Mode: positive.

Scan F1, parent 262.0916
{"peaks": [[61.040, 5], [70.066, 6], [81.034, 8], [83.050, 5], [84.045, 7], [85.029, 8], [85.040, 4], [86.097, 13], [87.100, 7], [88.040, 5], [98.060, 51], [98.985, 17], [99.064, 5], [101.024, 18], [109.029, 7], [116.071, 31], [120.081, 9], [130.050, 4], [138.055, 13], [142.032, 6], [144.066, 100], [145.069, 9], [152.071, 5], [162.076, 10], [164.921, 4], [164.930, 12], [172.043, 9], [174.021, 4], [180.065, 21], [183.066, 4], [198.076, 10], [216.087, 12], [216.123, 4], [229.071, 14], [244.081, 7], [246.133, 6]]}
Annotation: Tentatively 2-(3-carboxypropanoylamino)hexanedioic acid, O=C(O)CCCC(NC(=O)CCC(=O)O)C(=O)O (C10H15NO7, [M+H]+). Class: Carboxylic acids and derivatives. Eluted at 30 s.
Possible structures for C10H15NO7 [M+H]+ (probability): 2-(3-carboxypropanoylamino)hexanedioic acid, O=C(O)CCCC(NC(=O)CCC(=O)O)C(=O)O (68%); not listed (32%)
Peak assignments: m/z 70.066 C4H8N+; m/z 81.034 C5H5O+; m/z 83.050 C5H7O+; m/z 84.045 C4H6NO+; m/z 85.029 C4H5O2+; m/z 86.097 C5H12N+; m/z 88.040 C3H6NO2+; m/z 98.060 C5H8NO+; m/z 101.024 C4H5O3+; m/z 109.029 C6H5O2+; m/z 116.071 C5H10NO2+; m/z 120.081 C8H10N+; m/z 138.055 C7H8NO2+; m/z 144.066 C6H10NO3+; m/z 152.071 C8H10NO2+; m/z 162.076 C6H12NO4+; m/z 180.065 C9H10NO3+; m/z 183.066 C9H11O4+; m/z 198.076 C9H12NO4+; m/z 216.087 C9H14NO5+; m/z 244.081 C10H14NO6+

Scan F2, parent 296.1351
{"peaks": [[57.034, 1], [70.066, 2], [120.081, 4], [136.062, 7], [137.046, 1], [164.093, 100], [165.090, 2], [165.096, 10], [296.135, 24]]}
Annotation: [M+H]+ of C12H17N5O4; a weak lead is N6,N6-Dimethyladenosine, CN(C)c1ncnc2c1ncn2C1OC(CO)C(O)C1O or something close to it. Class: Purine nucleosides. Eluted at 60 s.
Possible structures for C12H17N5O4 [M+H]+ (probability): n6-ethyladenosine, CCNc1ncnc2c1ncn2C1OC(CO)C(O)C1O (30%); N6,N6-Dimethyladenosine, CN(C)c1ncnc2c1ncn2C1OC(CO)C(O)C1O (7%); not listed (63%)
Peak assignments: m/z 136.062 C5H6N5+; m/z 164.093 C7H10N5+; m/z 296.135 precursor

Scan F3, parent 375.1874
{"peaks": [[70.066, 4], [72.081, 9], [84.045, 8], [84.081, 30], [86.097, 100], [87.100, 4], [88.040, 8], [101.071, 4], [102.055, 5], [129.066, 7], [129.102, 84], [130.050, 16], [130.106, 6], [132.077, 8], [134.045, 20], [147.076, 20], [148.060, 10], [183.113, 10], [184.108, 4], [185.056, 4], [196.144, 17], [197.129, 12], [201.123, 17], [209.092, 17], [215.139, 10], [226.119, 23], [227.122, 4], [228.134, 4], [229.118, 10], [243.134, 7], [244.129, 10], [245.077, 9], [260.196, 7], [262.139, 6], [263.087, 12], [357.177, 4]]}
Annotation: [M+H]+ of C15H26N4O7; a weak lead is Ile-Glu-Asn, CCC(C)C(N)C(=O)NC(CCC(=O)O)C(=O)NC(CC(N)=O)C(=O)O or something close to it. Eluted at 26 s.
Peak assignments: m/z 70.066 C4H8N+; m/z 72.081 C4H10N+; m/z 84.045 C4H6NO+; m/z 84.081 C5H10N+; m/z 86.097 C5H12N+; m/z 88.040 C3H6NO2+; m/z 101.071 C4H9N2O+; m/z 102.055 C4H8NO2+; m/z 129.066 C5H9N2O2+; m/z 129.102 C6H13N2O+; m/z 130.050 C5H8NO3+; m/z 132.077 C4H10N3O2+; m/z 134.045 C4H8NO4+; m/z 147.076 C5H11N2O3+; m/z 148.060 C5H10NO4+; m/z 183.113 C9H15N2O2+; m/z 184.108 C8H14N3O2+; m/z 196.144 C10H18N3O+; m/z 197.129 C10H17N2O2+; m/z 201.123 C9H17N2O3+; m/z 209.092 C10H13N2O3+; m/z 215.139 C10H19N2O3+; m/z 226.119 C10H16N3O3+; m/z 229.118 C10H17N2O4+; m/z 243.134 C11H19N2O4+; m/z 244.129 C10H18N3O4+; m/z 245.077 C9H13N2O6+; m/z 262.139 C10H20N3O5+; m/z 263.087 C9H15N2O7+; m/z 357.177 C15H25N4O6+

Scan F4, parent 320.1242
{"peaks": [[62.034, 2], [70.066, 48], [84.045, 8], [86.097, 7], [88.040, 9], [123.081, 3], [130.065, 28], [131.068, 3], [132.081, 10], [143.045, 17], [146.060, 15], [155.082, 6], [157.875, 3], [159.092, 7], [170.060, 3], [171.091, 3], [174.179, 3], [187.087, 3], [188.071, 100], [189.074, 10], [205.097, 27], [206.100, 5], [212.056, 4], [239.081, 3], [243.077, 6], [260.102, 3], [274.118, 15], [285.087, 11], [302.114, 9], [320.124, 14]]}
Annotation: [M+H]+ of C15H17N3O5; probably aspartyltryptophan, NC(CC(=O)O)C(=O)NC(Cc1c[nH]c2ccccc12)C(=O)O or a near isomer. Class: Carboxylic acids and derivatives. Eluted at 125 s.
Possible structures for C15H17N3O5 [M+H]+ (probability): aspartyltryptophan, NC(CC(=O)O)C(=O)NC(Cc1c[nH]c2ccccc12)C(=O)O (71%); NC(CC(=O)NC(Cc1c[nH]c2ccccc12)C(=O)O)C(=O)O (3%); not listed (26%)
Peak assignments: m/z 70.066 C4H8N+; m/z 84.045 C4H6NO+; m/z 86.097 C5H12N+; m/z 88.040 C3H6NO2+; m/z 130.065 C9H8N+; m/z 132.081 C9H10N+; m/z 143.045 C5H7N2O3+; m/z 146.060 C9H8NO+; m/z 155.082 C7H11N2O2+; m/z 159.092 C10H11N2+; m/z 188.071 C11H10NO2+; m/z 205.097 C11H13N2O2+; m/z 212.056 C9H10NO5+; m/z 243.077 C13H11N2O3+; m/z 274.118 C14H16N3O3+; m/z 285.087 C15H13N2O4+; m/z 302.114 C15H16N3O4+; m/z 320.124 precursor

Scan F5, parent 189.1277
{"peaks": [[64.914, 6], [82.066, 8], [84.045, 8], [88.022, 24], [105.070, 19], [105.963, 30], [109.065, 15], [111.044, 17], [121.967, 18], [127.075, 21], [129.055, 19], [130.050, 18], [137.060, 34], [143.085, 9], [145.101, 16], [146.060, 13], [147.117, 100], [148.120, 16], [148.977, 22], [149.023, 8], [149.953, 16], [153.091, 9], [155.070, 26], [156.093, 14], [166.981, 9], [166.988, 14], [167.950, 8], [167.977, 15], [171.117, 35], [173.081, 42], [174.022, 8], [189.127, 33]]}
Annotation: Ion formula C13H17O+; adduct and structure open. A better scan would help confirm this. Much of the strong signal is not assigned to this ion. Eluted at 71 s.

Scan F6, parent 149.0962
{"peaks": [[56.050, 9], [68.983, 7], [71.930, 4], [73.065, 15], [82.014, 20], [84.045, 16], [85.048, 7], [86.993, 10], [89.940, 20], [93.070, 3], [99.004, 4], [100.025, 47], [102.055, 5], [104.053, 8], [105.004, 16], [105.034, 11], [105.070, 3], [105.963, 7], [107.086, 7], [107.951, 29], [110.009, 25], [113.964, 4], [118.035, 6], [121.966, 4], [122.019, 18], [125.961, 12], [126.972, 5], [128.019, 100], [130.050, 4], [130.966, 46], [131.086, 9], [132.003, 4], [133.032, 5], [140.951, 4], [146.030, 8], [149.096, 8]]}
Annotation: Ion formula probably C10H13O+. Much of the strong signal is not assigned to this ion. Eluted at 90 s.

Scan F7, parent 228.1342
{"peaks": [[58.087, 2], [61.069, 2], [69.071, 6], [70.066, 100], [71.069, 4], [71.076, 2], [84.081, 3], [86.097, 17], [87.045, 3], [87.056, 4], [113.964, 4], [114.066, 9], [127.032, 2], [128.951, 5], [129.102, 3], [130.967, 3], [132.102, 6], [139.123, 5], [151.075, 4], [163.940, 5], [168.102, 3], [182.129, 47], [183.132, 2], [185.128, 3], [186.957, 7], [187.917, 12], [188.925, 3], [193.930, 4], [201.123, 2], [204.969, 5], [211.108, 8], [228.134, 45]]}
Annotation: Ion C10H18N3O3+, likely [M+H]+ of C10H17N3O3; structure open. Class: Carboxylic acids and derivatives. Eluted at 37 s.
Peak assignments: m/z 69.071 C5H9+; m/z 70.066 C4H8N+; m/z 86.097 C5H12N+; m/z 87.056 C3H7N2O+; m/z 114.066 C4H8N3O+; m/z 132.102 C6H14NO2+; m/z 139.123 C8H15N2+; m/z 182.129 C9H16N3O+; m/z 211.108 C10H15N2O3+; m/z 228.134 precursor

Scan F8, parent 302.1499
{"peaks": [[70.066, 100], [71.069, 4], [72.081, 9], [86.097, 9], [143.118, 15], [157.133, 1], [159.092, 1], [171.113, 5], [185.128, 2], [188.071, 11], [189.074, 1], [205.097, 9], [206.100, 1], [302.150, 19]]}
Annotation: [M+H]+ of C16H19N3O3; probably prolyltryptophan, O=C(O)C(Cc1c[nH]c2ccccc12)NC(=O)C1CCCN1 or a near isomer. Class: Carboxylic acids and derivatives. Eluted at 130 s.
Possible structures for C16H19N3O3 [M+H]+ (probability): prolyltryptophan, O=C(O)C(Cc1c[nH]c2ccccc12)NC(=O)C1CCCN1 (70%); not listed (30%)
Peak assignments: m/z 70.066 C4H8N+; m/z 72.081 C4H10N+; m/z 86.097 C5H12N+; m/z 143.118 C7H15N2O+; m/z 171.113 C8H15N2O2+; m/z 188.071 C11H10NO2+; m/z 205.097 C11H13N2O2+; m/z 302.150 precursor

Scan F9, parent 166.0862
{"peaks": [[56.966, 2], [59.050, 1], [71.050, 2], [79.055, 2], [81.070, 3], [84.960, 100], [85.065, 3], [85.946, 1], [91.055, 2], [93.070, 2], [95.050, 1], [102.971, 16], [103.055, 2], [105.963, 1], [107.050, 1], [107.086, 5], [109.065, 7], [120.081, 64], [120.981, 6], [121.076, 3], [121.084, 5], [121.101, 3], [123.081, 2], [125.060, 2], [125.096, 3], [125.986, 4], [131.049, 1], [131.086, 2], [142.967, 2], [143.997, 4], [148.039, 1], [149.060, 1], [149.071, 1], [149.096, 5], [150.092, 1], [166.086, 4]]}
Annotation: Ion C9H12NO2+, likely [M+H]+ of C9H11NO2; structure open. Much of the strong signal is not assigned to this ion. Eluted at 53 s.

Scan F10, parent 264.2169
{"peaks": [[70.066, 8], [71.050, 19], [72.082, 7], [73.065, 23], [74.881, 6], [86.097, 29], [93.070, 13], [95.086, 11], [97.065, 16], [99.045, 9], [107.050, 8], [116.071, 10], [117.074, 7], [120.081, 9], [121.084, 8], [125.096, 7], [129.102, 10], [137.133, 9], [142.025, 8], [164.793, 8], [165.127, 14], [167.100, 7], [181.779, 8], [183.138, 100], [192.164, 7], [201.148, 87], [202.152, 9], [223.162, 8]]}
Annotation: Ion formula probably C13H30NO4+. Eluted at 138 s.
Peak assignments: m/z 71.050 C4H7O+; m/z 73.065 C4H9O+; m/z 93.070 C7H9+; m/z 95.086 C7H11+; m/z 97.065 C6H9O+; m/z 99.045 C5H7O2+; m/z 107.050 C7H7O+; m/z 125.096 C8H13O+; m/z 137.133 C10H17+; m/z 165.127 C11H17O+; m/z 183.138 C11H19O2+; m/z 201.148 C11H21O3+

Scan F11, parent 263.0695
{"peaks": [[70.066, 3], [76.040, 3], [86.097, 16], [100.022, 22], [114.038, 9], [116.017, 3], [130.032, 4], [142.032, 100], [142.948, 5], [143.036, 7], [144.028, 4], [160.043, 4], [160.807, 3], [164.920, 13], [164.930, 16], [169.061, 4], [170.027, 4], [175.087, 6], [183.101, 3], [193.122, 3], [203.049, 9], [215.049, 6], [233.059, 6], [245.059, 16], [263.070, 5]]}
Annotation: Ion formula probably C9H15N2O5S+. Eluted at 66 s.
Peak assignments: m/z 86.097 C5H12N+; m/z 100.022 C4H6NS+; m/z 114.038 C5H8NS+; m/z 142.032 C6H8NOS+; m/z 169.061 C7H9N2O3+; m/z 203.049 C7H11N2O3S+; m/z 215.049 C8H11N2O3S+; m/z 233.059 C8H13N2O4S+; m/z 245.059 C9H13N2O4S+; m/z 263.070 precursor

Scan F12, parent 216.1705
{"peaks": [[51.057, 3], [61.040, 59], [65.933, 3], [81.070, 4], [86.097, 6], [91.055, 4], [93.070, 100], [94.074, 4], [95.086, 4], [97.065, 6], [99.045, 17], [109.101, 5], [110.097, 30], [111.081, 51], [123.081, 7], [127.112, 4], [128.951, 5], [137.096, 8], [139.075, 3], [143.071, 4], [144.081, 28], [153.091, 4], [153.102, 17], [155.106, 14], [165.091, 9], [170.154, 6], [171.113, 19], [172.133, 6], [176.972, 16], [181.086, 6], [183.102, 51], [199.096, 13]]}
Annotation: Mass differences fit C2H7N to 171.113. Small ions: 172.133 C9H18NO2+, 111.081 C7H11O+, 110.097 C7H12N+, 99.045 C5H7O2+, 97.065 C6H9O+, 86.097 C5H12N+. No formula scored well. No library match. Eluted at 119 s.

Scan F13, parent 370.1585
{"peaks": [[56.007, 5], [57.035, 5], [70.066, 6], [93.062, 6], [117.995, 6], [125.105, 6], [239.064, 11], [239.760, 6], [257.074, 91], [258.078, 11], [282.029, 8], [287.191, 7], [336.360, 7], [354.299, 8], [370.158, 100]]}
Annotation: Ion C14H25N3NaO7+, likely [M+Na]+ of C14H25N3O7; structure open. A better scan would help confirm this. Eluted at 57 s.
Peak assignments: m/z 70.066 C4H8N+; m/z 125.105 C5H14N2Na+; m/z 239.064 C8H12N2NaO5+; m/z 257.074 C8H14N2NaO6+; m/z 370.158 precursor

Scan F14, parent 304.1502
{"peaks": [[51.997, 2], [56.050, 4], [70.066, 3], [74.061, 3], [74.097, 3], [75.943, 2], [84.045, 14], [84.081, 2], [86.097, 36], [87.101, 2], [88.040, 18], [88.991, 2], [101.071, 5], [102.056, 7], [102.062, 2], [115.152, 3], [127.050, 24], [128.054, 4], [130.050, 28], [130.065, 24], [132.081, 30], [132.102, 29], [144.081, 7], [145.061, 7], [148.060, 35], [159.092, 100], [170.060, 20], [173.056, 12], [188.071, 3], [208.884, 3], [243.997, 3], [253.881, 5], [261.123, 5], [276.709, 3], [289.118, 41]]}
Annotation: Ion C12H22N3O6+, likely [M+H]+ of C12H21N3O6; structure open. A better scan would help confirm this. Eluted at 44 s.
Possible structures for C12H21N3O6 [M+H]+ (probability): Gly-Asp-Ile, CCC(C)C(NC(=O)C(CC(=O)O)NC(=O)CN)C(=O)O (10%); Gly-Asp-Leu, CC(C)CC(NC(=O)C(CC(=O)O)NC(=O)CN)C(=O)O (6%); not listed (84%)
Peak assignments: m/z 84.045 C4H6NO+; m/z 86.097 C5H12N+; m/z 88.040 C3H6NO2+; m/z 101.071 C4H9N2O+; m/z 102.056 C4H8NO2+; m/z 127.050 C5H7N2O2+; m/z 130.050 C5H8NO3+; m/z 130.065 C9H8N+; m/z 132.081 C9H10N+; m/z 132.102 C6H14NO2+; m/z 144.081 C10H10N+; m/z 145.061 C5H9N2O3+; m/z 148.060 C5H10NO4+; m/z 159.092 C10H11N2+; m/z 170.060 C11H8NO+; m/z 173.056 C6H9N2O4+

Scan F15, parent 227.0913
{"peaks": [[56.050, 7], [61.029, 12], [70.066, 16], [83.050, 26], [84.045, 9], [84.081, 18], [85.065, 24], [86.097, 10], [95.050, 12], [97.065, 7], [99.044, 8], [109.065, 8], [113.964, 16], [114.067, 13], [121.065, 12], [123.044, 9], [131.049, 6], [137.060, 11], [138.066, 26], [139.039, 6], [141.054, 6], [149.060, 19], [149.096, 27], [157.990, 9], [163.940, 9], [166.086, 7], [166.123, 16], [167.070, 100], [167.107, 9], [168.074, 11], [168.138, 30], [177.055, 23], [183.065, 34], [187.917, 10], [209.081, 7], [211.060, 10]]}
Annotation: Mass differences fit C2H4O2 to 167.070, C5H8O4 to 95.050. Small ions: 149.096 C10H13O+, 139.039 C7H7O3+, 138.066 C6H8N3O+, 123.044 C7H7O2+, 121.065 C8H9O+, 109.065 C7H9O+, 99.044 C5H7O2+, 97.065 C6H9O+, 95.050 C6H7O+, 85.065 C5H9O+, 84.081 C5H10N+, 84.045 C4H6NO+, 83.050 C5H7O+. No formula scored well. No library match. Eluted at 28 s.

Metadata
Species: Homo sapiens
Mass spectrometer: Q Exactive
Study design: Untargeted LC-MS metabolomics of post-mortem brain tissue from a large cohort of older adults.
Material: brain tissue
Project: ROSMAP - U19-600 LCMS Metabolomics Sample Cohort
Keywords: brain
